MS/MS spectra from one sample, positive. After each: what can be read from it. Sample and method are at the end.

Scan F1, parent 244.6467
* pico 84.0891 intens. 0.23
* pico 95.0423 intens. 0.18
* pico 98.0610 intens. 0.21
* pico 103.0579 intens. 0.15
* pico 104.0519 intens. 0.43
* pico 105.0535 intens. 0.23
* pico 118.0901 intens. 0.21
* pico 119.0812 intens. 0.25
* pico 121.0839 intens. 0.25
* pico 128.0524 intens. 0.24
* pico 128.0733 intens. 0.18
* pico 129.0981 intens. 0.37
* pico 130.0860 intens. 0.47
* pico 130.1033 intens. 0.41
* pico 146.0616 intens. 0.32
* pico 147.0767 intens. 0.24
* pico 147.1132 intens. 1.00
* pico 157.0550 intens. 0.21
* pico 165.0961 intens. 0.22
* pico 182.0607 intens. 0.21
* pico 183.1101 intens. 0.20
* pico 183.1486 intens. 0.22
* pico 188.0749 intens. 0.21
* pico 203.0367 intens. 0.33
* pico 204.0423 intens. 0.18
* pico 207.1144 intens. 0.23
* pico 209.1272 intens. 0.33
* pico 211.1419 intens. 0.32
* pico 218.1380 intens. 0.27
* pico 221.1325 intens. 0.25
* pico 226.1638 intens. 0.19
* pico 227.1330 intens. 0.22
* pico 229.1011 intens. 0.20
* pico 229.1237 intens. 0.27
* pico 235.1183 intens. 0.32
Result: No confident match or formula. It comes off at 1.3 min.

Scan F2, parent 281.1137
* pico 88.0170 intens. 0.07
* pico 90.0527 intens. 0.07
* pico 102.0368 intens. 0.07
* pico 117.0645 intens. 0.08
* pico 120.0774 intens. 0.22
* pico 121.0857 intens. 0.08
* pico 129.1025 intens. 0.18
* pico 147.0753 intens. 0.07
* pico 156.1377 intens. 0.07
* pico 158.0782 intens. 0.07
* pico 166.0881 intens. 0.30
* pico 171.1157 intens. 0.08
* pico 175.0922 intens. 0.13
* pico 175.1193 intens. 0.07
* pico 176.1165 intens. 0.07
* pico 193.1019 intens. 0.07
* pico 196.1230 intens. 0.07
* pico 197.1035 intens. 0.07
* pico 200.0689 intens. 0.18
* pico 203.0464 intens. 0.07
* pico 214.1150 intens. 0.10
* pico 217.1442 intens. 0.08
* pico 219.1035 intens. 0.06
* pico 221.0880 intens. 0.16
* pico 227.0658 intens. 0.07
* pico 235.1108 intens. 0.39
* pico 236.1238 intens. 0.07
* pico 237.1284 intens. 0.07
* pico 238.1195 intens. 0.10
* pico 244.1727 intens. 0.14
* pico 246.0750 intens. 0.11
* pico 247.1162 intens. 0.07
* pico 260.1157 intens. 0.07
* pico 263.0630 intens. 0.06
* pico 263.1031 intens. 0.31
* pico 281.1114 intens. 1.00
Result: Best ion formula, uncertain: C13H17N2O5+. It comes off at 1.3 min.

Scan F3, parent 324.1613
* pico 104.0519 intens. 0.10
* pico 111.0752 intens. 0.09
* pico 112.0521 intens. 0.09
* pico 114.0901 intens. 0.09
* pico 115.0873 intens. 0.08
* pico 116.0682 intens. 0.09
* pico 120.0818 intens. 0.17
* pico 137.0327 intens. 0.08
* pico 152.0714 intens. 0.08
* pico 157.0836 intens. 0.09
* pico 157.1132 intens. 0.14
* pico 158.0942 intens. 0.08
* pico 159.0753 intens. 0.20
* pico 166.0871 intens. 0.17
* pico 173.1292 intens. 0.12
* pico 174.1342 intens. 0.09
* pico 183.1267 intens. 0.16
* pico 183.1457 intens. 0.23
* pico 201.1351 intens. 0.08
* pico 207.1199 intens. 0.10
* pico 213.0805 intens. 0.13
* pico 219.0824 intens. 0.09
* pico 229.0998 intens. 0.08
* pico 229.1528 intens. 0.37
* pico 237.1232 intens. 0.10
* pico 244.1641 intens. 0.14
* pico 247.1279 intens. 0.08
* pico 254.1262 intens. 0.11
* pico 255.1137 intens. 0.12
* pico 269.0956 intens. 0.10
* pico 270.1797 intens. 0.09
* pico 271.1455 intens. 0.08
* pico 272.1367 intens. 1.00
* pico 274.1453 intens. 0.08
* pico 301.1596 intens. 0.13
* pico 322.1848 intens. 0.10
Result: Small ions: 115.0873 C5H11N2O+. It comes off at 1.4 min.

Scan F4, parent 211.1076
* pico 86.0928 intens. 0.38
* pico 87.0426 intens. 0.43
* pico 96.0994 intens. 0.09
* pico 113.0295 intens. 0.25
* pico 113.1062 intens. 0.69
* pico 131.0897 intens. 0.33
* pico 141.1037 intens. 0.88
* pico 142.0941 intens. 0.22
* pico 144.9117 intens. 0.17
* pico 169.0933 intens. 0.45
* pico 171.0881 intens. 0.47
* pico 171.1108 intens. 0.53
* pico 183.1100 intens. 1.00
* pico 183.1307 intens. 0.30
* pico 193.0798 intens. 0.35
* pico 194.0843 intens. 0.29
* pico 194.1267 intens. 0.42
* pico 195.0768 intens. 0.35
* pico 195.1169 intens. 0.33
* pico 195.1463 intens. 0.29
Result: Small ions: 141.1037 C7H13N2O+, 113.1062 C6H13N2+, 87.0426 C4H7O2+. It comes off at 1.3 min.

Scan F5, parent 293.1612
* pico 83.0611 intens. 0.01 [C4H7N2+]
* pico 86.0938 intens. 0.04
* pico 98.9861 intens. 0.01
* pico 118.0850 intens. 0.03 [C5H12NO2+]
* pico 120.0823 intens. 0.04 [C8H10N+]
* pico 129.0643 intens. 0.02 [C5H9N2O2+]
* pico 129.1033 intens. 0.04 [C6H13N2O+]
* pico 130.1072 intens. 0.01
* pico 136.0798 intens. 0.02
* pico 139.1201 intens. 0.02
* pico 163.1255 intens. 0.03
* pico 166.0932 intens. 0.04
* pico 182.0813 intens. 0.02 [C9H12NO3+]
* pico 187.1057 intens. 0.02 [C8H15N2O3+]
* pico 201.1014 intens. 0.02 [C12H13N2O+ (loss of C2H8N2O2)]
* pico 201.1234 intens. 0.02 [C9H17N2O3+ (loss of C5H4N2)]
* pico 202.1254 intens. 0.02
* pico 205.0942 intens. 0.03
* pico 206.0964 intens. 0.01
* pico 215.1416 intens. 0.05
* pico 219.1599 intens. 0.33 [C12H19N4+ (loss of C2H2O3)]
* pico 220.1641 intens. 0.04
* pico 221.1745 intens. 0.05 [C12H21N4+ (loss of C2O3)]
* pico 231.1193 intens. 0.01
* pico 240.1286 intens. 0.01
* pico 247.1064 intens. 0.03 [C13H15N2O3+ (loss of CH6N2)]
* pico 247.1570 intens. 0.20 [C13H19N4O+ (loss of CH2O2)]
* pico 248.1053 intens. 0.01 [C12H14N3O3+ (loss of C2H7N)]
* pico 248.1532 intens. 0.04
* pico 265.1668 intens. 0.06 [C13H21N4O2+ (loss of CO)]
* pico 266.1649 intens. 0.02
* pico 275.1531 intens. 0.12 [C14H19N4O2+ (loss of H2O)]
* pico 276.1485 intens. 0.02
* pico 277.1160 intens. 0.06
* pico 291.1582 intens. 0.02
* pico 293.1611 intens. 1.00 [precursor]
Result: Best ion formula, uncertain: C14H21N4O3+. It comes off at 1.2 min.

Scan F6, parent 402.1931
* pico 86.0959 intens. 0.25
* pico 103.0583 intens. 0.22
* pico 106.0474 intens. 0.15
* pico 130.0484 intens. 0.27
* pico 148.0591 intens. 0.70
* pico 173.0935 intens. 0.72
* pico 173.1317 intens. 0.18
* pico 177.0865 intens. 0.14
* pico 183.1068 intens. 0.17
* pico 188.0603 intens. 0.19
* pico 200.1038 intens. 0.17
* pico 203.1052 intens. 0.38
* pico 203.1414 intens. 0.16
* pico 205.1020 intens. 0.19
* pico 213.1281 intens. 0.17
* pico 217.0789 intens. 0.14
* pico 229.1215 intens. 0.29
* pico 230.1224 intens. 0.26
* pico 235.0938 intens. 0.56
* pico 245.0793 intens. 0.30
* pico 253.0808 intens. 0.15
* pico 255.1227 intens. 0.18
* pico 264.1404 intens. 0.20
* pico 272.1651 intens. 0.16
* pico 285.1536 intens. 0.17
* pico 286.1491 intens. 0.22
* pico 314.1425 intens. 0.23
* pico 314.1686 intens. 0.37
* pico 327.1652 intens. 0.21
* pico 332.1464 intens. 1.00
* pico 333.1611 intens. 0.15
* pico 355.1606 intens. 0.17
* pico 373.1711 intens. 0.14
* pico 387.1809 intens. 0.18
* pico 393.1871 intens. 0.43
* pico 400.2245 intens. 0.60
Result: Small ions: 86.0959 C5H12N+. It comes off at 1.3 min.

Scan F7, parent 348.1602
* pico 86.0953 intens. 0.15 [C5H12N+]
* pico 87.1017 intens. 0.05
* pico 106.0498 intens. 0.05 [C3H8NO3+]
* pico 116.0423 intens. 0.04
* pico 116.0701 intens. 1.00 [C5H10NO2+]
* pico 118.0905 intens. 0.06
* pico 129.1026 intens. 0.04
* pico 143.1213 intens. 0.04
* pico 147.0728 intens. 0.03
* pico 157.0973 intens. 0.20 [C7H13N2O2+]
* pico 183.0852 intens. 0.05
* pico 183.1109 intens. 0.07 [C9H15N2O2+]
* pico 185.1254 intens. 0.04
* pico 187.1489 intens. 0.06
* pico 201.1224 intens. 0.21 [C9H17N2O3+]
* pico 205.1010 intens. 0.60 [C8H17N2O2S+]
* pico 207.0841 intens. 0.04 [C12H15OS+]
* pico 213.1572 intens. 0.04 [C11H21N2O2+]
* pico 215.1415 intens. 0.07
* pico 217.0817 intens. 0.07 [C8H13N2O5+]
* pico 227.0994 intens. 0.04
* pico 227.1251 intens. 0.04 [C12H19O4+]
* pico 229.0852 intens. 0.05 [C6H17N2O5S+]
* pico 229.1187 intens. 0.18 [C10H17N2O4+]
* pico 233.0977 intens. 0.46
* pico 234.1001 intens. 0.10
* pico 235.1009 intens. 0.04
* pico 244.1297 intens. 0.14 [C10H18N3O4+]
* pico 245.1318 intens. 0.05
* pico 247.1291 intens. 0.07 [C10H19N2O5+]
* pico 263.1258 intens. 0.04
* pico 330.1741 intens. 0.08
* pico 331.1288 intens. 0.04 [C14H23N2O5S+ (loss of NH3)]
* pico 341.2177 intens. 0.06
* pico 346.2000 intens. 0.14
* pico 348.1611 intens. 0.24 [precursor]
Result: Best ion formula, uncertain: C14H26N3O5S+. It comes off at 1.3 min.
Chance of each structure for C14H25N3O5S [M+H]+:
- Thr-Met-Pro, CSCCC(NC(=O)C(N)C(C)O)C(=O)N1CCCC1C(=O)O: 0.14
- none of these: 0.86

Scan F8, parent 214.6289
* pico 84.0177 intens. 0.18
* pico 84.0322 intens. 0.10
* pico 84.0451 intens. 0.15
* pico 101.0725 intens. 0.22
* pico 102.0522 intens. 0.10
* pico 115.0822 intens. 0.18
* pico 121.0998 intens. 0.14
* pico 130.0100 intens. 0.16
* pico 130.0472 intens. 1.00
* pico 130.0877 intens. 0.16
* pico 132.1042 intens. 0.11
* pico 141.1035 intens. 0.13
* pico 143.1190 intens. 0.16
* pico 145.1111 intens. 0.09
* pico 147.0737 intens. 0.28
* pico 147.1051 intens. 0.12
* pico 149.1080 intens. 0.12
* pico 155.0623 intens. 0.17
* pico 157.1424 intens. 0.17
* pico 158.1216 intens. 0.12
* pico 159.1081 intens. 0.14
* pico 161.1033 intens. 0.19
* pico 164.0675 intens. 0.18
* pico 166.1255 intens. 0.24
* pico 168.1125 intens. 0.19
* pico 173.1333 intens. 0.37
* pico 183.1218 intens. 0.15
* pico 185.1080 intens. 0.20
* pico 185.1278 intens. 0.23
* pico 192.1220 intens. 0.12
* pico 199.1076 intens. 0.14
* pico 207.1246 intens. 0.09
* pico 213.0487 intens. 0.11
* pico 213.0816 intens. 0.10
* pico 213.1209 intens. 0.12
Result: Unassigned. It comes off at 1.3 min.

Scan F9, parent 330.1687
* pico 98.0415 intens. 0.07
* pico 120.0665 intens. 1.00 [C4H10NO3+]
* pico 128.1045 intens. 0.09
* pico 140.0674 intens. 0.11
* pico 156.0767 intens. 0.08 [C6H10N3O2+]
* pico 169.0893 intens. 0.08
* pico 171.0654 intens. 0.07 [C8H11O4+]
* pico 173.0916 intens. 0.08 [C7H13N2O3+]
* pico 183.0908 intens. 0.21 [C12H11N2+]
* pico 183.1201 intens. 0.26
* pico 185.1591 intens. 0.13
* pico 199.0983 intens. 0.08
* pico 199.1815 intens. 0.20 [C11H23N2O+]
* pico 200.1828 intens. 0.08
* pico 201.0932 intens. 0.11
* pico 203.1374 intens. 0.11 [C9H19N2O3+]
* pico 211.1121 intens. 0.14
* pico 213.1593 intens. 0.73 [C11H21N2O2+]
* pico 217.1170 intens. 0.27 [C9H17N2O4+]
* pico 219.0952 intens. 0.08 [C8H15N2O5+]
* pico 219.1369 intens. 0.19
* pico 227.1763 intens. 0.08 [C12H23N2O2+]
* pico 229.1611 intens. 0.07
* pico 231.1108 intens. 0.09 [C13H15N2O2+ (loss of CH9NO4)]
* pico 241.1725 intens. 0.07
* pico 242.1605 intens. 0.14
* pico 243.1321 intens. 0.13 [C11H19N2O4+ (loss of C3H5NO2)]
* pico 244.1616 intens. 0.07
* pico 261.1465 intens. 0.08
* pico 265.1219 intens. 0.11
* pico 283.1810 intens. 0.09
* pico 312.1554 intens. 0.11 [C14H22N3O5+ (loss of H2O)]
* pico 312.1924 intens. 0.08
* pico 314.1651 intens. 0.13
* pico 321.1904 intens. 0.07
* pico 330.1732 intens. 0.32
Result: Best ion formula, uncertain: C14H24N3O6+. This scan alone may not settle the call. It comes off at 1.3 min.

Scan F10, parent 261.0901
* pico 86.0901 intens. 0.16
* pico 101.0680 intens. 0.12
* pico 102.0539 intens. 0.07 [C4H8NO2+]
* pico 110.0698 intens. 0.10
* pico 112.1160 intens. 0.08
* pico 115.0796 intens. 0.07
* pico 120.0822 intens. 0.11
* pico 129.1030 intens. 0.21 [C6H13N2O+]
* pico 130.0467 intens. 0.15
* pico 130.1086 intens. 0.08
* pico 132.0875 intens. 0.11
* pico 132.0983 intens. 0.12
* pico 134.0341 intens. 0.08
* pico 147.1119 intens. 0.09 [C6H15N2O2+]
* pico 150.0583 intens. 0.46 [C5H12NO2S+]
* pico 157.1323 intens. 1.00 [C8H17N2O+]
* pico 167.0800 intens. 0.38 [C8H11N2O2+ (loss of C2H6O2S)]
* pico 168.0949 intens. 0.09
* pico 170.0591 intens. 0.09
* pico 181.1348 intens. 0.10 [C10H17N2O+ (loss of SO3)]
* pico 185.1321 intens. 0.46
* pico 188.0699 intens. 0.09
* pico 195.0767 intens. 0.14 [C9H11N2O3+ (loss of CH6OS)]
* pico 195.1098 intens. 0.10
* pico 197.1286 intens. 0.16 [C10H17N2O2+ (loss of O2S)]
* pico 213.0848 intens. 0.33 [C9H13N2O4+ (loss of CH4S)]
* pico 215.0886 intens. 0.14
* pico 243.0877 intens. 0.14
* pico 244.1270 intens. 0.33
* pico 244.1655 intens. 0.72
* pico 245.0930 intens. 0.22
* pico 245.1221 intens. 0.08
* pico 246.0803 intens. 0.12
* pico 252.1358 intens. 0.10
* pico 258.1628 intens. 0.09
* pico 261.0896 intens. 0.29 [precursor]
Result: [M+H]+ of C10H16N2O4S; a weak lead is PyroGlu-Met, CSCCC(NC(=O)C1CCC(=O)N1)C(=O)O or something close to it. This scan alone may not settle the call. It comes off at 1.3 min.
Chance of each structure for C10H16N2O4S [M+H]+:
- PyroGlu-Met, CSCCC(NC(=O)C1CCC(=O)N1)C(=O)O: 0.27
- none of these: 0.73

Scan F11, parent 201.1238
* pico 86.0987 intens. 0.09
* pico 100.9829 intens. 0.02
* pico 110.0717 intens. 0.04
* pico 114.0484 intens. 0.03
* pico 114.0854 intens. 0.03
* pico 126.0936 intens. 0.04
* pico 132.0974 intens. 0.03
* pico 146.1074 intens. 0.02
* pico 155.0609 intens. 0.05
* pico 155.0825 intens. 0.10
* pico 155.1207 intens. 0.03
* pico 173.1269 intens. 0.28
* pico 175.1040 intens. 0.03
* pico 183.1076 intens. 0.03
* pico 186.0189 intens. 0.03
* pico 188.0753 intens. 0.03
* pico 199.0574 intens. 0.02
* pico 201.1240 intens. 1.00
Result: Composition C9H17N2O3+; not identified further. This scan alone may not settle the call. It comes off at 1.3 min.

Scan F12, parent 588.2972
* pico 116.0716 intens. 0.06 [C5H10NO2+]
* pico 120.0658 intens. 0.06 [C4H10NO3+]
* pico 185.1606 intens. 0.06
* pico 187.1060 intens. 0.71
* pico 188.1117 intens. 0.12
* pico 189.1102 intens. 0.06
* pico 198.0867 intens. 0.12 [C8H12N3O3+]
* pico 201.0879 intens. 0.07
* pico 202.0813 intens. 0.26
* pico 217.0812 intens. 0.06
* pico 229.1163 intens. 0.09
* pico 229.1486 intens. 0.11
* pico 240.0994 intens. 0.11
* pico 244.0861 intens. 0.13
* pico 244.1331 intens. 0.27
* pico 257.1252 intens. 0.09
* pico 259.1056 intens. 0.06
* pico 268.0947 intens. 0.07
* pico 275.1376 intens. 0.07
* pico 285.1193 intens. 0.44
* pico 286.1017 intens. 0.16
* pico 286.1232 intens. 0.08
* pico 303.1302 intens. 0.43
* pico 310.0966 intens. 0.07
* pico 339.1625 intens. 0.06
* pico 356.1887 intens. 0.10
* pico 357.1738 intens. 0.07
* pico 358.1990 intens. 0.13
* pico 366.1697 intens. 0.07
* pico 384.1855 intens. 0.33
* pico 402.2003 intens. 0.97
* pico 403.1936 intens. 0.14
* pico 428.2606 intens. 0.07
* pico 586.2521 intens. 0.06
* pico 586.3329 intens. 0.06
* pico 588.3010 intens. 1.00 [precursor]
Result: Best ion formula, uncertain: C24H42N7O10+. It comes off at 1.3 min.

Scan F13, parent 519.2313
* pico 102.0533 intens. 0.10
* pico 130.0491 intens. 0.06 [C5H8NO3+]
* pico 147.0731 intens. 0.05
* pico 148.0677 intens. 0.09
* pico 159.0725 intens. 0.05
* pico 186.1318 intens. 0.05
* pico 188.0684 intens. 0.19
* pico 189.0664 intens. 0.07 [C10H9N2O2+]
* pico 197.1255 intens. 0.18 [C5H17N4O4+]
* pico 198.1213 intens. 0.06 [C9H16N3O2+]
* pico 201.1240 intens. 0.07 [C9H17N2O3+]
* pico 205.0985 intens. 0.13
* pico 215.1399 intens. 0.44 [C10H19N2O3+]
* pico 216.1351 intens. 0.07 [C9H18N3O3+]
* pico 225.1228 intens. 0.27 [C11H17N2O3+]
* pico 241.0809 intens. 0.41 [C10H13N2O5+]
* pico 242.0819 intens. 0.06
* pico 243.1373 intens. 0.12 [C16H19O2+]
* pico 244.0977 intens. 0.06 [C14H14NO3+]
* pico 244.1325 intens. 0.39 [C15H18NO2+]
* pico 259.0944 intens. 0.25
* pico 260.1057 intens. 0.06
* pico 277.0629 intens. 0.06
* pico 277.1014 intens. 0.36
* pico 286.1455 intens. 0.05
* pico 303.1375 intens. 0.16 [C9H23N2O9+]
* pico 316.1849 intens. 0.06 [C14H26N3O5+]
* pico 318.1681 intens. 0.19
* pico 332.1763 intens. 0.09
* pico 354.1678 intens. 0.18 [C16H24N3O6+]
* pico 372.1682 intens. 0.10
* pico 373.1853 intens. 0.06
* pico 501.2256 intens. 0.09
* pico 516.2367 intens. 0.06
* pico 517.2580 intens. 0.08
* pico 519.2286 intens. 1.00 [precursor]
Result: Likely formula C21H34N4O11 ([M+H]+, ion C21H35N4O11+). Class: Polypeptides. This scan alone may not settle the call. It comes off at 1.1 min.
Chance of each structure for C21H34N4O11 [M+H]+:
- CC(C)CC(NC(=O)C(N)CCC(=O)O)C(=O)NC(CCC(=O)O)C(=O)NC(CCC(=O)O)C(=O)O (in silico): 0.12
- none of these: 0.88

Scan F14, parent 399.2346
* pico 115.0860 intens. 0.01 [C5H11N2O+]
* pico 116.0735 intens. 0.02
* pico 133.0601 intens. 0.01 [C4H9N2O3+]
* pico 139.0842 intens. 0.01
* pico 148.0614 intens. 0.02
* pico 158.0928 intens. 0.14 [C6H12N3O2+]
* pico 159.1001 intens. 0.02
* pico 160.0753 intens. 0.01 [C10H10NO+]
* pico 161.1025 intens. 0.01 [C5H13N4O2+]
* pico 166.0846 intens. 0.01
* pico 175.1202 intens. 0.07
* pico 188.0704 intens. 0.21 [C11H10NO2+]
* pico 189.0690 intens. 0.06
* pico 197.1257 intens. 0.08 [C5H17N4O4+]
* pico 205.0984 intens. 0.17 [C11H13N2O2+]
* pico 206.0987 intens. 0.06
* pico 215.1486 intens. 0.02 [C9H19N4O2+]
* pico 222.1287 intens. 0.02
* pico 225.1277 intens. 0.01
* pico 226.1248 intens. 0.02
* pico 229.1141 intens. 0.01
* pico 229.1490 intens. 0.02
* pico 235.0886 intens. 0.03
* pico 240.1339 intens. 0.01 [C11H18N3O3+]
* pico 244.1318 intens. 0.01
* pico 315.1268 intens. 0.01
* pico 315.1514 intens. 0.01
* pico 332.1180 intens. 0.02
* pico 332.1427 intens. 0.02
* pico 357.1901 intens. 0.01 [C14H25N6O5+ (loss of C3H6)]
* pico 357.2164 intens. 0.02 [C16H29N4O5+ (loss of CH2N2)]
* pico 373.1788 intens. 0.02
* pico 380.1986 intens. 0.01
* pico 382.2099 intens. 0.03 [C17H28N5O5+ (loss of NH3)]
* pico 397.2191 intens. 0.01
* pico 399.2352 intens. 1.00 [precursor]
Result: Best ion formula, uncertain: C17H31N6O5+. It comes off at 1.1 min.
Chance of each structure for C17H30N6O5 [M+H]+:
- CC(C)CC(NC(=O)C1CCC(=O)N1)C(=O)NC(CCCN=C(N)N)C(=O)O: 0.18
- Pyroglutamylisoleucylarginine, CCC(C)C(NC(=O)C1CCC(=O)N1)C(=O)NC(CCCN=C(N)N)C(=O)O: 0.04
- none of these: 0.78

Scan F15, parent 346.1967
* pico 86.0960 intens. 0.21 [C5H12N+]
* pico 101.0696 intens. 0.06 [C4H9N2O+]
* pico 102.0535 intens. 0.07 [C4H8NO2+]
* pico 106.0532 intens. 0.08
* pico 116.0706 intens. 0.20 [C5H10NO2+]
* pico 118.0858 intens. 0.41 [C5H12NO2+]
* pico 120.0633 intens. 0.07
* pico 130.1036 intens. 0.10
* pico 147.1125 intens. 0.16 [C6H15N2O2+]
* pico 173.1271 intens. 0.10 [C8H17N2O2+]
* pico 175.1149 intens. 0.08
* pico 183.1121 intens. 0.70 [C9H15N2O2+]
* pico 184.1151 intens. 0.08
* pico 185.1659 intens. 0.08 [C10H21N2O+]
* pico 187.1484 intens. 0.08 [C14H19+]
* pico 189.0827 intens. 0.11
* pico 197.1327 intens. 0.09
* pico 201.1238 intens. 1.00 [C9H17N2O3+]
* pico 202.1280 intens. 0.09
* pico 205.1008 intens. 0.17
* pico 211.1076 intens. 0.22 [C10H15N2O3+]
* pico 215.1333 intens. 0.08
* pico 217.0808 intens. 0.07 [C8H13N2O5+]
* pico 229.1181 intens. 0.94 [C10H17N2O4+]
* pico 230.1213 intens. 0.09
* pico 230.1546 intens. 0.08
* pico 233.0921 intens. 0.20 [C12H13N2O3+]
* pico 244.1330 intens. 0.12
* pico 244.1639 intens. 0.11 [C11H22N3O3+]
* pico 247.1221 intens. 0.11
* pico 262.1385 intens. 0.22 [C10H20N3O5+ (loss of C5H8O)]
* pico 310.1739 intens. 0.09 [C15H24N3O4+ (loss of 2 H2O)]
* pico 328.1871 intens. 0.32 [C15H26N3O5+ (loss of H2O)]
* pico 330.1743 intens. 0.11
* pico 344.1864 intens. 0.15
* pico 346.1982 intens. 0.48 [precursor]
Result: [M+H]+ of C15H27N3O6; a weak lead is Glu-Val-Val, CC(C)C(NC(=O)C(NC(=O)C(N)CCC(=O)O)C(C)C)C(=O)O or something close to it. It comes off at 1.2 min.
Chance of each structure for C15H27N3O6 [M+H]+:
- Glu-Val-Val, CC(C)C(NC(=O)C(NC(=O)C(N)CCC(=O)O)C(C)C)C(=O)O: 0.36
- none of these: 0.64

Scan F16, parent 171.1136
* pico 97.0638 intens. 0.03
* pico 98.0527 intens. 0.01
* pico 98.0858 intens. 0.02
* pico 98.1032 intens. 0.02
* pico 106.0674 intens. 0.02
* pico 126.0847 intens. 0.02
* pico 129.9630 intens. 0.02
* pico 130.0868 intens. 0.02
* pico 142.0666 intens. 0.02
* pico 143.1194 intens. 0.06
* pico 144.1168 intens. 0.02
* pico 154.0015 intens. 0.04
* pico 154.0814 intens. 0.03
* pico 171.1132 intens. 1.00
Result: Best ion formula, uncertain: C8H15N2O2+. This scan alone may not settle the call. It comes off at 1.2 min.

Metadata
Species: Staphylococcus hominis
Instrument: maXis
Study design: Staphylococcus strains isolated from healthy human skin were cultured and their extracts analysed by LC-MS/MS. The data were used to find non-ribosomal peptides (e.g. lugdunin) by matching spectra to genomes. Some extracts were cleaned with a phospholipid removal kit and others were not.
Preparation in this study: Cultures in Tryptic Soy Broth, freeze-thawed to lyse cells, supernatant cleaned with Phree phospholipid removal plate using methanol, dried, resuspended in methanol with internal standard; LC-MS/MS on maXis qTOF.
Medium: Tryptic Soy Broth
Material: bacterial culture supernatant extract
Extract: methanol
Setting: healthy human skin isolate
Data set: Staphylococcus healthy skin isolates
MassIVE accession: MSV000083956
